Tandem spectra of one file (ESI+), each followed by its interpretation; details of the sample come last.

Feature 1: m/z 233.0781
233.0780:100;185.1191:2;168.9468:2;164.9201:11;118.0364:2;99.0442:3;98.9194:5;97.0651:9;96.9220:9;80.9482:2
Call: The ion is C11H14NaO4+. This ion alone may not settle the call. Retention time: 190 s.

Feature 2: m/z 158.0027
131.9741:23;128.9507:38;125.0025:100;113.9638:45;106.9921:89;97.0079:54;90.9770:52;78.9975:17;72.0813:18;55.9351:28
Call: No formula scored well. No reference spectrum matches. Retention time: 197 s.

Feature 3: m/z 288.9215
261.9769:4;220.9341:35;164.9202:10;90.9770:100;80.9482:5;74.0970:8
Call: Reads as inorganic or metal-containing ion. Retention time: 193 s.

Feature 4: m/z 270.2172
227.2113:20 C13H27N2O+ loss of HNCO;211.1880:13;210.1849:100 C13H24NO+ loss of CH4N2O;135.0026:9;95.0858:4 C7H11+
Call: Ion C14H28N3O2+, likely [M+H]+ of C14H27N3O2; structure open. Retention time: 198 s.

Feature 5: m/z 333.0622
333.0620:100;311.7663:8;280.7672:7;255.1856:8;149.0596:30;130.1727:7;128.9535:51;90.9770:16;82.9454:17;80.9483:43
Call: The ion is C12H14N4NaO4S+. This ion alone may not settle the call. Retention time: 199 s.

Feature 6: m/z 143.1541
143.1539:10 C8H19N2+ (precursor);121.9661:24;120.0236:43;114.1152:75;102.9705:12;100.1123:100 C6H14N+ loss of C2H5N;85.0764:9 C4H9N2+ loss of C4H10;84.9601:73;79.0183:14;72.0813:30 C4H10N+ loss of C4H9N
Call: Ion C8H19N2+, likely [M+H]+ of C8H18N2; structure open. Retention time: 196 s.

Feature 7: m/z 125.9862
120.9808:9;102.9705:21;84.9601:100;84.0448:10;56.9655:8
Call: Probably not a sample metabolite as such: calcium adduct ion, CaC3H4NO2+. Retention time: 200 s.

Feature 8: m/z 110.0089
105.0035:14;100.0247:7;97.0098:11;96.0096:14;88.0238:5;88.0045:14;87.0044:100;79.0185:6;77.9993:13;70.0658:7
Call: Probably not a sample metabolite as such: magnesium adduct ion, MgC3H4NO2+. Retention time: 190 s.

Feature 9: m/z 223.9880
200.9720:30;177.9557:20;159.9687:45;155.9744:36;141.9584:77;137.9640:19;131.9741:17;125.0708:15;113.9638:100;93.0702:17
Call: Reads as inorganic or metal-containing ion. Retention time: 198 s.

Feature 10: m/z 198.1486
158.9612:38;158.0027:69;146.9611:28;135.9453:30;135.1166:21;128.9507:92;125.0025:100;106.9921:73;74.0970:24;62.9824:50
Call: Ion formula probably C11H20NO2+. This scan alone may not settle the call. Much of the strong signal is not assigned to this ion. Retention time: 194 s.

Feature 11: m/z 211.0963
150.0629:11;149.0595:100 C9H9O2+ loss of C2H6O2;106.0370:5;105.0337:55 C7H5O+ benzoyl
Call: Likely 2-(2-Hydroxyethoxy)ethyl benzoate, O=C(OCCOCCO)c1ccccc1 (C11H14O4, [M+H]+). Class: Benzene and substituted derivatives. Retention time: 190 s.
Structure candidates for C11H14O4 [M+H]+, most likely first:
  2-(2-Hydroxyethoxy)ethyl benzoate, O=C(OCCOCCO)c1ccccc1 (76%)
  other (24%)

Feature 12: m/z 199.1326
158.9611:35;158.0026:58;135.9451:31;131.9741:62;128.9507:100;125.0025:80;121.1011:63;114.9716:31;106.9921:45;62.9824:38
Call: Ion C11H19O3+, likely [M+H]+ of C11H18O3; structure open. Much of the strong signal is not assigned to this ion. Retention time: 196 s.

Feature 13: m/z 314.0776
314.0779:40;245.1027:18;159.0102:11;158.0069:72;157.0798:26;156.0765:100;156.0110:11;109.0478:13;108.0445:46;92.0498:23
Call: Fragments with one fitting formula: 156.0765 C6H10N3O2+, 108.0445 C6H6NO+, 92.0498 C6H6N+. No formula scored well. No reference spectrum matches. Retention time: 202 s.

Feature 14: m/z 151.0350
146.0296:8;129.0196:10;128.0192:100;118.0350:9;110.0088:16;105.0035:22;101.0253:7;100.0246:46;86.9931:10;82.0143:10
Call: Probably not a sample metabolite as such: magnesium adduct ion, MgC5H7N2O2+. Retention time: 200 s.

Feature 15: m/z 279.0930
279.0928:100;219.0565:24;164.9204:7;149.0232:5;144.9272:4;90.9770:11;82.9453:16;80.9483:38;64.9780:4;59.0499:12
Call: The ion is C18H16OP+. This scan alone may not settle the call. Retention time: 193 s.

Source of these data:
Species: Homo sapiens
Instrument: Q Exactive
Material: blood plasma
Data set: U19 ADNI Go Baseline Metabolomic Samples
